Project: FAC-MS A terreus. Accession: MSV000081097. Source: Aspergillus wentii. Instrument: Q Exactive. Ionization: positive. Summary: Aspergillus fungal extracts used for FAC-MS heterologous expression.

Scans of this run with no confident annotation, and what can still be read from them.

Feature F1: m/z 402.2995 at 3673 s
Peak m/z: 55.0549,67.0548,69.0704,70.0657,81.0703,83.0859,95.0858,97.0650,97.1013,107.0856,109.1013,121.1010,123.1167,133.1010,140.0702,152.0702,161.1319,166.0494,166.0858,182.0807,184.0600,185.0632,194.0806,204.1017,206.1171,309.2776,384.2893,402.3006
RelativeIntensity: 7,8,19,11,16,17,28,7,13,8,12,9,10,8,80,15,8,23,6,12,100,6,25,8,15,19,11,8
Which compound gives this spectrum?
By mass alone: 161.1319 C12H17+, 152.0702 C8H10NO2+, 140.0702 C7H10NO2+, 133.1010 C10H13+, 123.1167 C9H15+, 109.1013 C8H13+, 107.0856 C8H11+, 97.1013 C7H13+, 97.0650 C6H9O+, 95.0858 C7H11+.

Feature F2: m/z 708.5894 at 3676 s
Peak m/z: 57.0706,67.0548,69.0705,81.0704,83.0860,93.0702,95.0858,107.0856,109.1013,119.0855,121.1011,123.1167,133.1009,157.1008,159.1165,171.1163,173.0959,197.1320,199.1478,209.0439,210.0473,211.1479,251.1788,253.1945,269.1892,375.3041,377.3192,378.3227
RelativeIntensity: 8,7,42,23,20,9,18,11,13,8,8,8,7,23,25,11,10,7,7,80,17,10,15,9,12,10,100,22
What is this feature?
By mass alone: 171.1163 C13H15+, 159.1165 C12H15+, 157.1008 C12H13+, 133.1009 C10H13+, 123.1167 C9H15+, 119.0855 C9H11+, 109.1013 C8H13+, 107.0856 C8H11+, 95.0858 C7H11+, 93.0702 C7H9+.

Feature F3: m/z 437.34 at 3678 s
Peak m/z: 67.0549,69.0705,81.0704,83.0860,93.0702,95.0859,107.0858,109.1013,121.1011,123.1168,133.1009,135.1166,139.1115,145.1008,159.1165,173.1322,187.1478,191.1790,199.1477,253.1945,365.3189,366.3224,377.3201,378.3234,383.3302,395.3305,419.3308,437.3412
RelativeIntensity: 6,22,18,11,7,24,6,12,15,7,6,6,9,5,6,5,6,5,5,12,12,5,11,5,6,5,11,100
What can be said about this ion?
By mass alone: 173.1322 C13H17+, 159.1165 C12H15+, 145.1008 C11H13+, 139.1115 C9H15O+, 135.1166 C10H15+, 133.1009 C10H13+, 123.1168 C9H15+, 109.1013 C8H13+, 107.0858 C8H11+, 95.0859 C7H11+, 93.0702 C7H9+.

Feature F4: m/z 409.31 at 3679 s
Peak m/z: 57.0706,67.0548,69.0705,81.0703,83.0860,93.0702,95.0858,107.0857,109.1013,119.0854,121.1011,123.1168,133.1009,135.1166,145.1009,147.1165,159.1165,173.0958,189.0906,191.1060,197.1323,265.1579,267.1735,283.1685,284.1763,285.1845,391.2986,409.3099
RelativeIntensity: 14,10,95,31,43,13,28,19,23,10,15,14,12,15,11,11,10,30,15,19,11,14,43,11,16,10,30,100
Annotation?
By mass alone: 159.1165 C12H15+, 147.1165 C11H15+, 145.1009 C11H13+, 135.1166 C10H15+, 133.1009 C10H13+, 123.1168 C9H15+, 119.0854 C9H11+, 109.1013 C8H13+, 107.0857 C8H11+, 95.0858 C7H11+, 93.0702 C7H9+.

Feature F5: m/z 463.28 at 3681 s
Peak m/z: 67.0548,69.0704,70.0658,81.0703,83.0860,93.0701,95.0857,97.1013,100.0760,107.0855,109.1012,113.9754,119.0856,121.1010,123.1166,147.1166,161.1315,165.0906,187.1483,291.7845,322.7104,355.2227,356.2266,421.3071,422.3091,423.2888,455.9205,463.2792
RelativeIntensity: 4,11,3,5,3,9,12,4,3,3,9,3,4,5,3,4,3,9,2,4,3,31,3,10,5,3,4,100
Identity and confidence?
By mass alone: 147.1166 C11H15+, 123.1166 C9H15+, 119.0856 C9H11+, 109.1012 C8H13+, 107.0855 C8H11+, 100.0760 C5H10NO+, 97.1013 C7H13+, 95.0857 C7H11+, 93.0701 C7H9+.

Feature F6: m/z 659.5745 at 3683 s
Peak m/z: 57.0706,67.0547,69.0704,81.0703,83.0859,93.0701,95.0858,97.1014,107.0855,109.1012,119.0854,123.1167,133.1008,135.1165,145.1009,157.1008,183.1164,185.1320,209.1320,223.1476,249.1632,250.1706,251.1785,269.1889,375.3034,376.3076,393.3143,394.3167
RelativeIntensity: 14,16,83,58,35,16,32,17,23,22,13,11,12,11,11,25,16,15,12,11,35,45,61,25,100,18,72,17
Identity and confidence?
By mass alone: 157.1008 C12H13+, 145.1009 C11H13+, 135.1165 C10H15+, 133.1008 C10H13+, 123.1167 C9H15+, 119.0854 C9H11+, 109.1012 C8H13+, 107.0855 C8H11+, 97.1014 C7H13+, 95.0858 C7H11+, 93.0701 C7H9+.

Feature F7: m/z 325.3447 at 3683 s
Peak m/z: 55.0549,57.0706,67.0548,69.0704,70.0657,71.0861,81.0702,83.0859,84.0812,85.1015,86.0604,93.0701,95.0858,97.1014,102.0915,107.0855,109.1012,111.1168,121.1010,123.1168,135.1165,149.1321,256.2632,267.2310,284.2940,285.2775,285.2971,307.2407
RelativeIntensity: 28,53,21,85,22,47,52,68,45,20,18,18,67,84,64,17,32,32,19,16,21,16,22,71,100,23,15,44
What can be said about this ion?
By mass alone: 123.1168 C9H15+, 111.1168 C8H15+, 109.1012 C8H13+, 107.0855 C8H11+, 102.0915 C5H12NO+, 97.1014 C7H13+, 95.0858 C7H11+, 93.0701 C7H9+, 81.0702 C6H9+.

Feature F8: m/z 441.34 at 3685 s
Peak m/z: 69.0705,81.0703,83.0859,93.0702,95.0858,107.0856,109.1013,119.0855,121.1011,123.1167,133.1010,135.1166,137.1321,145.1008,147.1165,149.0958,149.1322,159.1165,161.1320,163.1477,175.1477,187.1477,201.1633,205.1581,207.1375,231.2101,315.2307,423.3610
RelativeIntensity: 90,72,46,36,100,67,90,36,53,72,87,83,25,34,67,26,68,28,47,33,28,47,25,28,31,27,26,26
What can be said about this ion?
By mass alone: 163.1477 C12H19+, 161.1320 C12H17+, 159.1165 C12H15+, 149.1322 C11H17+, 149.0958 C10H13O+, 147.1165 C11H15+, 145.1008 C11H13+, 137.1321 C10H17+, 135.1166 C10H15+, 133.1010 C10H13+, 123.1167 C9H15+, 119.0855 C9H11+, 109.1013 C8H13+, 107.0856 C8H11+, 95.0858 C7H11+, 93.0702 C7H9+.
